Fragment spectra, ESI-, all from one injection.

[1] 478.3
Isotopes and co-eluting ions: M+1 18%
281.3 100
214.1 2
Best ion formula, uncertain: C23H45NO7P-. A better scan would help confirm this. tR 5166 s. Energy setting: 35.

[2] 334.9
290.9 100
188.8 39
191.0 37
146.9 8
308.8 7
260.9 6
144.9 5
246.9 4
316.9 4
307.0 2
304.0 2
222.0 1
Likely inorganic or metal-containing ion. tR 6320 s. Energy setting: 35.

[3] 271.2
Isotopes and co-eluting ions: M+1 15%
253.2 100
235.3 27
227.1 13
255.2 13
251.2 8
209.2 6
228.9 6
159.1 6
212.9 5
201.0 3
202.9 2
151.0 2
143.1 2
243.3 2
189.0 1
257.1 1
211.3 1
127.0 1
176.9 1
Best ion formula, uncertain: C16H31O3-. A better scan would help confirm this. tR 5550 s. Energy setting: 35.

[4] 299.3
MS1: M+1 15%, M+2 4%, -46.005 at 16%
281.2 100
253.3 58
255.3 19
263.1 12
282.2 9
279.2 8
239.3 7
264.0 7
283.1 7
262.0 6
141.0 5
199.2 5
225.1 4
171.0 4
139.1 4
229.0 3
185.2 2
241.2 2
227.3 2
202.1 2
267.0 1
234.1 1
Best ion formula, uncertain: C18H35O3-. A better scan would help confirm this. tR 5723 s. Energy setting: 35.

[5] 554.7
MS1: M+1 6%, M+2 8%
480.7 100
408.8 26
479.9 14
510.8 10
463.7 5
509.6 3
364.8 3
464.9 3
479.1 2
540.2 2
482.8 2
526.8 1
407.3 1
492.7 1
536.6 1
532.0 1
Likely inorganic or metal-containing ion. tR 6316 s. Energy setting: 35.

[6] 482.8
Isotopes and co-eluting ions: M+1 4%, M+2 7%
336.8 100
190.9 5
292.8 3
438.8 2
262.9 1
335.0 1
Likely inorganic or metal-containing ion. tR 6309 s. Energy setting: 35.

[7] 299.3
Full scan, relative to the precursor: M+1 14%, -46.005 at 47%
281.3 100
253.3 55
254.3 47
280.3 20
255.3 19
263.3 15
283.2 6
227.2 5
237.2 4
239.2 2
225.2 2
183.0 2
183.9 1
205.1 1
Best ion formula, uncertain: C18H35O3-. A better scan would help confirm this. tR 6053 s. Energy setting: 35.

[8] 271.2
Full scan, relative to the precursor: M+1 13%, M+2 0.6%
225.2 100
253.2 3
Best ion formula, uncertain: C16H31O3-. tR 6024 s. Energy setting: 35.

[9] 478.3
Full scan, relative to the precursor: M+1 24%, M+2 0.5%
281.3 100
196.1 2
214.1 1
Best ion formula, uncertain: C23H45NO7P-. A better scan would help confirm this. tR 5295 s. Energy setting: 35.

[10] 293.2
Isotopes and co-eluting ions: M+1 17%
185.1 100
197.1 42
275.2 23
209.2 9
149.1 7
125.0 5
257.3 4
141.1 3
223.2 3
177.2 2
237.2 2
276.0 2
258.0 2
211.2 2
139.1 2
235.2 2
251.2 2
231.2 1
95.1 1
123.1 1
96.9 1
Best ion formula, uncertain: C16H30NaO3-. This ion alone may not settle the call. tR 5480 s. Energy setting: 35.

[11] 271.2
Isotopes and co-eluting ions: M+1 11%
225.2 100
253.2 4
Best ion formula, uncertain: C16H31O3-. A better scan would help confirm this. tR 6021 s. Energy setting: 35.

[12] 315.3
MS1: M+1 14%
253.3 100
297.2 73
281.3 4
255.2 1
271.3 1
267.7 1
Best ion formula, uncertain: C18H35O4-. tR 6078 s. Energy setting: 35.

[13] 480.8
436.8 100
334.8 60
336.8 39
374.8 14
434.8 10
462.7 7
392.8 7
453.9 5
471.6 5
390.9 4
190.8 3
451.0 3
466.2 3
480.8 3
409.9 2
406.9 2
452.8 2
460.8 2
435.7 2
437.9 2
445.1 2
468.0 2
Likely inorganic or metal-containing ion. The spectrum may be mixed. tR 6321 s. Energy setting: 35.

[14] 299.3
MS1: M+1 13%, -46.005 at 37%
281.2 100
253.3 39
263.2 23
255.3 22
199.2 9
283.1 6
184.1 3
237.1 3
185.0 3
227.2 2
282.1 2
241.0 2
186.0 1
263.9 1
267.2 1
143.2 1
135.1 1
Best ion formula, uncertain: C18H35O3-. A better scan would help confirm this. tR 5997 s. Energy setting: 35.

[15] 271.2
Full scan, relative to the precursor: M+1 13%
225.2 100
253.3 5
Best ion formula, uncertain: C16H31O3-. A better scan would help confirm this. tR 6019 s. Energy setting: 35.

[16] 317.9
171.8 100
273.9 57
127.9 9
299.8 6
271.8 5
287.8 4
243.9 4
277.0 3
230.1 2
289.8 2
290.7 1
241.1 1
Likely inorganic or metal-containing ion. tR 6323 s. Energy setting: 35.

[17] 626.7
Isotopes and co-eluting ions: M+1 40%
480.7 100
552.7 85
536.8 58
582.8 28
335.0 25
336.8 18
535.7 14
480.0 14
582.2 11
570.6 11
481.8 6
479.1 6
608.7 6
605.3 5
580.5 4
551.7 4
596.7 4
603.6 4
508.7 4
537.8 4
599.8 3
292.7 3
Likely inorganic or metal-containing ion. tR 6318 s. Energy setting: 35.

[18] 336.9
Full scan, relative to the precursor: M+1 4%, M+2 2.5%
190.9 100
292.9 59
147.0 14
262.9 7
Likely inorganic or metal-containing ion. tR 6311 s. Energy setting: 35.

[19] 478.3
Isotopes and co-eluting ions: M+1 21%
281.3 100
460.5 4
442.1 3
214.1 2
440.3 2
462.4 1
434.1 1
Tentatively the lipid LPE 18:1 (C23H46NO7P, [M-H]-). A better scan would help confirm this. tR 5188 s. Energy setting: 35.

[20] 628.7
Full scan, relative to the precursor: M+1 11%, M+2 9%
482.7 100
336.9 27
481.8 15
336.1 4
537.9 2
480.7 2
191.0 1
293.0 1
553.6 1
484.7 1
Likely inorganic or metal-containing ion. tR 6309 s. Energy setting: 35.

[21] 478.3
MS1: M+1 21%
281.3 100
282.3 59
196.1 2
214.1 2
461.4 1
Best ion formula, uncertain: C23H45NO7P-. A better scan would help confirm this. tR 5288 s. Energy setting: 35.

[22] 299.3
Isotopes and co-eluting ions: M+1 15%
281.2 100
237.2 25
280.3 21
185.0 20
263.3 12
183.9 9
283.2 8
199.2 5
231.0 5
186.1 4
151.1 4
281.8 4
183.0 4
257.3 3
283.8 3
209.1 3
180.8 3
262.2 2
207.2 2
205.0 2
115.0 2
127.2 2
Best ion formula, uncertain: C18H35O3-. A better scan would help confirm this. tR 6138 s. Energy setting: 35.

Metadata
Listed for the study as a whole: food metagenome, blank sample
MS platform: LTQ-FT (Thermo Fisher Scientific)
This injection: organism: food metagenome; food: Tofu
Dataset: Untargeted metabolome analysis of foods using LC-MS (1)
